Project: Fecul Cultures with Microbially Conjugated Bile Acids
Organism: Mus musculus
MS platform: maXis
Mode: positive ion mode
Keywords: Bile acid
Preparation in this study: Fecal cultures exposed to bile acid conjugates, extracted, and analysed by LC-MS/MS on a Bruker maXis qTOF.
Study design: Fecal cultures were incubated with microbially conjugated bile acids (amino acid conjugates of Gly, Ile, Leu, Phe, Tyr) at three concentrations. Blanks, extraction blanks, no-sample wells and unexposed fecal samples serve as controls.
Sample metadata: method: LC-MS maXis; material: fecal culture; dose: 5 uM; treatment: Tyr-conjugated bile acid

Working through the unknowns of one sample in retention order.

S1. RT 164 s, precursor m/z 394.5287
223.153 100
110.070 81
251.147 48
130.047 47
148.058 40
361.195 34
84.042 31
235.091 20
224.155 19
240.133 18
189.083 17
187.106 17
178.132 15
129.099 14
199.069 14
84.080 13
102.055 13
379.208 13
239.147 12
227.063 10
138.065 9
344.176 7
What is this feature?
By mass alone: 102.055 C4H8NO2+, 84.080 C5H10N+.

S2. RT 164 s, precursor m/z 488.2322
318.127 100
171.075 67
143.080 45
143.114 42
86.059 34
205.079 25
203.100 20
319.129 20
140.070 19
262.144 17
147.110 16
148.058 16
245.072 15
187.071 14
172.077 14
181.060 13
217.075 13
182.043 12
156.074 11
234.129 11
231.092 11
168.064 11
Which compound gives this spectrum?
Ion C24H34N5O4S+, likely [M+H]+ of C24H33N5O4S; structure open. A better scan would help confirm this.
Ranked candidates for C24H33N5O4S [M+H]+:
  Cc1ncsc1-c1ccc(CNC(=O)C2CC(O)CN2C(=O)C(NC(=O)CN)C(C)(C)C)cc1 (25%)
  not listed (75%)

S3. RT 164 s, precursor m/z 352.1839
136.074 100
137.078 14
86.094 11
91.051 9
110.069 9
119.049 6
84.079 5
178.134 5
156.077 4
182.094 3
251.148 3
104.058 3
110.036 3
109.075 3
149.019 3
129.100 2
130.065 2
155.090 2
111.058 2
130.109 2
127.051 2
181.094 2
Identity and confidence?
[M+H]+ of C17H25N3O5; a weak lead is Tyr-Leu-Gly, CC(C)CC(NC(=O)C(N)Cc1ccc(O)cc1)C(=O)NCC(=O)O or something close to it.
Ranked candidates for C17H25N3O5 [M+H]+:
  Tyr-Leu-Gly, CC(C)CC(NC(=O)C(N)Cc1ccc(O)cc1)C(=O)NCC(=O)O (17%)
  Tyr-Ile-Gly, CCC(C)C(NC(=O)C(N)Cc1ccc(O)cc1)C(=O)NCC(=O)O (5%)
  not listed (78%)

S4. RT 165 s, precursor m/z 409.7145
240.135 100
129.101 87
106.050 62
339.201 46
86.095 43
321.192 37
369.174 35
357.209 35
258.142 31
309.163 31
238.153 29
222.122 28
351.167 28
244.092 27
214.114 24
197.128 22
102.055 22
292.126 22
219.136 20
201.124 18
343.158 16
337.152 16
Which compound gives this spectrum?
By mass alone: 102.055 C4H8NO2+, 86.095 C5H12N+.

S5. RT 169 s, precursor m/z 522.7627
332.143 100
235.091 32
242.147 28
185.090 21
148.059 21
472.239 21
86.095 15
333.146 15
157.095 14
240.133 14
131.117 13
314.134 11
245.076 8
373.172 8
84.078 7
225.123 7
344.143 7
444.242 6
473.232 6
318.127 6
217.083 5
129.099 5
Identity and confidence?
By mass alone: 86.095 C5H12N+, 84.078 C5H10N+.

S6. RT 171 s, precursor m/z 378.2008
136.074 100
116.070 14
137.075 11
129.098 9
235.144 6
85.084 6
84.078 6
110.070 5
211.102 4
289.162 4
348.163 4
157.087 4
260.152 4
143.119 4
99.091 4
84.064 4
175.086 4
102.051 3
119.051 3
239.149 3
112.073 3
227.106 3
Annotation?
Ion C19H28N3O5+, likely [M+H]+ of C19H27N3O5; structure open. A better scan would help confirm this.
Ranked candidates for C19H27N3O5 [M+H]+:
  Val-Tyr-Pro, CC(C)C(N)C(=O)NC(Cc1ccc(O)cc1)C(=O)N1CCCC1C(=O)O (10%)
  Tyr-Val-Pro, CC(C)C(NC(=O)C(N)Cc1ccc(O)cc1)C(=O)N1CCCC1C(=O)O (8%)
  not listed (82%)

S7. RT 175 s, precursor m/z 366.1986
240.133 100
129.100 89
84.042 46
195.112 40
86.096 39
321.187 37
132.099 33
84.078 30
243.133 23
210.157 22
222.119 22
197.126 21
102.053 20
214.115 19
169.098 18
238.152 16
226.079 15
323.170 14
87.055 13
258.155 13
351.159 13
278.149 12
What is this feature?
Tentative composition C18H28N3O5+. This spectrum alone may not be enough to confirm it.
Ranked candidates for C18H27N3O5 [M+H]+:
  Ser-Phe-Leu, CC(C)CC(NC(=O)C(Cc1ccccc1)NC(=O)C(N)CO)C(=O)O (12%)
  Ser-Phe-Ile, CCC(C)C(NC(=O)C(Cc1ccccc1)NC(=O)C(N)CO)C(=O)O (8%)
  not listed (80%)

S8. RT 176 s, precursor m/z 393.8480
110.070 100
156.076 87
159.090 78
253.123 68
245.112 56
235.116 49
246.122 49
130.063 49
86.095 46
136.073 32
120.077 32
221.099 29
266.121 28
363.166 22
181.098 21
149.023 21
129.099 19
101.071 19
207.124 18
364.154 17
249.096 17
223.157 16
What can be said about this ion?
By mass alone: 101.071 C4H9N2O+, 86.095 C5H12N+.

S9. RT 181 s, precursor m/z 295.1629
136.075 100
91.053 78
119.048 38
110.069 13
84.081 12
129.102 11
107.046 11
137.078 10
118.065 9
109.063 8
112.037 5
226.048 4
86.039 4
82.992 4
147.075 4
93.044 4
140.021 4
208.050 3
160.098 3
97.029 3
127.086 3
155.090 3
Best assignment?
[M+H]+ of C15H22N2O4; probably H-Tyr-Leu-OH, CC(C)CC(NC(=O)C(N)Cc1ccc(O)cc1)C(=O)O or a near isomer. Likely class: Carboxylic acids and derivatives.
Ranked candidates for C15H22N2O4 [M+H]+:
  H-Tyr-Leu-OH, CC(C)CC(NC(=O)C(N)Cc1ccc(O)cc1)C(=O)O (38%)
  H-Tyr-Ile-OH, CCC(C)C(NC(=O)C(N)Cc1ccc(O)cc1)C(=O)O (9%)
  not listed (53%)

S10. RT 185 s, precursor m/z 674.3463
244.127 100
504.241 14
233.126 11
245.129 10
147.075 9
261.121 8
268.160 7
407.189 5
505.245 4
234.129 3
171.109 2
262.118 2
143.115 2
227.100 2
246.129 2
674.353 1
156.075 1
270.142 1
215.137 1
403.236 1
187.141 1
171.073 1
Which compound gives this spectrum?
Fragment formulas: 261.121 C14H17N2O3+, 233.126 C13H17N2O2+, 147.075 C5H11N2O3+. [M+H]+ of C32H47N7O9; a weak lead is CC(N)C(=O)NC(C(=O)N1CCCC1C(=O)NC(Cc1ccc(O)cc1)C(=O)N1CCCC1C(=O)NC(CCC(N)=O)C(=O)O)C(C)C or something close to it.
Ranked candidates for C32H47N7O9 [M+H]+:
  CC(N)C(=O)NC(C(=O)N1CCCC1C(=O)NC(Cc1ccc(O)cc1)C(=O)N1CCCC1C(=O)NC(CCC(N)=O)C(=O)O)C(C)C (50%)
  not listed (50%)

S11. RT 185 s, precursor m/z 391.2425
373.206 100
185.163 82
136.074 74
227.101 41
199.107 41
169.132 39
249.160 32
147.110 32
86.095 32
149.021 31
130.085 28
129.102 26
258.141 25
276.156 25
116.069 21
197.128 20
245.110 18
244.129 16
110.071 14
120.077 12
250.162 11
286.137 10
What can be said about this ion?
By mass alone: 116.069 C5H10NO2+, 86.095 C5H12N+.

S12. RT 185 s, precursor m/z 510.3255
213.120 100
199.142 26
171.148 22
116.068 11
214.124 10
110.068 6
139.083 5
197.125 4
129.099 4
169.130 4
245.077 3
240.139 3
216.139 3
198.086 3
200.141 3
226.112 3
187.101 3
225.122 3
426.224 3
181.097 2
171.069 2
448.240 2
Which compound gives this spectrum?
[M+H]+ of C25H43N5O6; probably CC(C)C(N)C(=O)NC(C(=O)NC(C(=O)N1CCCC1C(=O)N1CCCC1C(=O)O)C(C)C)C(C)C or a near isomer. Likely class: Polypeptides.
Ranked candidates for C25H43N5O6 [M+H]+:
  CC(C)C(N)C(=O)NC(C(=O)NC(C(=O)N1CCCC1C(=O)N1CCCC1C(=O)O)C(C)C)C(C)C (74%)
  not listed (26%)

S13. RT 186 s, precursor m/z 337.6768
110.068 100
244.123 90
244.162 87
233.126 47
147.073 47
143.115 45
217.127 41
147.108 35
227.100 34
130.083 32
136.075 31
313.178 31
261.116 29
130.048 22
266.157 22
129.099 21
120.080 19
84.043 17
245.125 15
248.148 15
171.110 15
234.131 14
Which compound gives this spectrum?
No annotation.

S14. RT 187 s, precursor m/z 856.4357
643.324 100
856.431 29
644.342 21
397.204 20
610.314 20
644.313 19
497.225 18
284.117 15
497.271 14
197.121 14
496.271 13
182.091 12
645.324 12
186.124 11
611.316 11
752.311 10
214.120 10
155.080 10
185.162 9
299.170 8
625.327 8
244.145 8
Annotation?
Ion C37H62N9O14+, likely [M+H]+ of C37H61N9O14; structure open. Likely class: Carboxylic acids and derivatives. A better scan would help confirm this.

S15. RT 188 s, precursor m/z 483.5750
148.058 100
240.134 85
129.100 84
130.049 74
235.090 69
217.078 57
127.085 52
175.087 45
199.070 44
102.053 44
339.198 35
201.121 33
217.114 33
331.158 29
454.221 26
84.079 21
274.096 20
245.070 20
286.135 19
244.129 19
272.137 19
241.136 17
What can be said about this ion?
By mass alone: 102.053 C4H8NO2+, 84.079 C5H10N+.

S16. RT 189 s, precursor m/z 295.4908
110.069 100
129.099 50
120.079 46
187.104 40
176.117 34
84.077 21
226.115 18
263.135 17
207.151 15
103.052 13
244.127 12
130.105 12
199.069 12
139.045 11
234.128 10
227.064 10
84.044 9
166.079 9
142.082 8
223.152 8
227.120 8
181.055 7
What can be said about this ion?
By mass alone: 84.044 C4H6NO+.

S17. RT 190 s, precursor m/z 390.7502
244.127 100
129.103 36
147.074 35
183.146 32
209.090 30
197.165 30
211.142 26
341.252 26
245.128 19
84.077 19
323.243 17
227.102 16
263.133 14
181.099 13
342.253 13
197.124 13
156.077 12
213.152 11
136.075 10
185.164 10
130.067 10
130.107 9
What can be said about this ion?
By mass alone: 129.103 C6H13N2O+.

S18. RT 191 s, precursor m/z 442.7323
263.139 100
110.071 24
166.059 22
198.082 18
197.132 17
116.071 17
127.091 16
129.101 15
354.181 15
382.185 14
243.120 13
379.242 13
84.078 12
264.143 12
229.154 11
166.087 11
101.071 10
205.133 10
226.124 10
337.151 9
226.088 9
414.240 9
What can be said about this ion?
By mass alone: 116.071 C5H10NO2+, 101.071 C4H9N2O+, 84.078 C5H10N+.

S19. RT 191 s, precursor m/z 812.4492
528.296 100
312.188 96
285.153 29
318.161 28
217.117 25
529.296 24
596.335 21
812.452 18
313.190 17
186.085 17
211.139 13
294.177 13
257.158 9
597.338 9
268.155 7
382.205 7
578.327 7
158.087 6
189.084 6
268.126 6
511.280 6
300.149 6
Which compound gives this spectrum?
Peaks explained: 268.155 C15H18N5+, 257.158 C11H21N4O3+. Ion C36H62N9O12+, likely [M+H]+ of C36H61N9O12; structure open.

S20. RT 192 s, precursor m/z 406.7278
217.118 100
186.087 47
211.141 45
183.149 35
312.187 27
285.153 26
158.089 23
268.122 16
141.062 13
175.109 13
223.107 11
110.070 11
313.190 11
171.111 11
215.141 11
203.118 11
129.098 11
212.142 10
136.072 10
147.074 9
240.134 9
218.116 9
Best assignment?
By mass alone: 147.074 C5H11N2O3+.

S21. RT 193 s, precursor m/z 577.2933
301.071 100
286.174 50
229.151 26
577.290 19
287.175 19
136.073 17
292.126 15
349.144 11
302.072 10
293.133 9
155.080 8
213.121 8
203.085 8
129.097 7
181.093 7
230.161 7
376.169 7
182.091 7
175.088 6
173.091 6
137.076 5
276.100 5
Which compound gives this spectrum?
Ion C27H41N6O8+, likely [M+H]+ of C27H40N6O8; structure open. Likely class: Polypeptides.
Ranked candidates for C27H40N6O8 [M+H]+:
  CC(C)CC(NC(=O)C1CCCN1C(=O)CNC(=O)C(CCC(N)=O)NC(=O)C(N)Cc1ccc(O)cc1)C(=O)O (in silico) (8%)
  CCC(C)C(NC(=O)C1CCCN1C(=O)CNC(=O)C(CCC(N)=O)NC(=O)C(N)Cc1ccc(O)cc1)C(=O)O (in silico) (3%)
  not listed (89%)

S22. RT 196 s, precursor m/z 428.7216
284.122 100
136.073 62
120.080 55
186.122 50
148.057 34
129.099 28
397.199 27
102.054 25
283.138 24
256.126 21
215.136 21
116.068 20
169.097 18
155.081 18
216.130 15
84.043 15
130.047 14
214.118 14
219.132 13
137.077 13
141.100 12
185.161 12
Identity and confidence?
By mass alone: 116.068 C5H10NO2+, 102.054 C4H8NO2+.
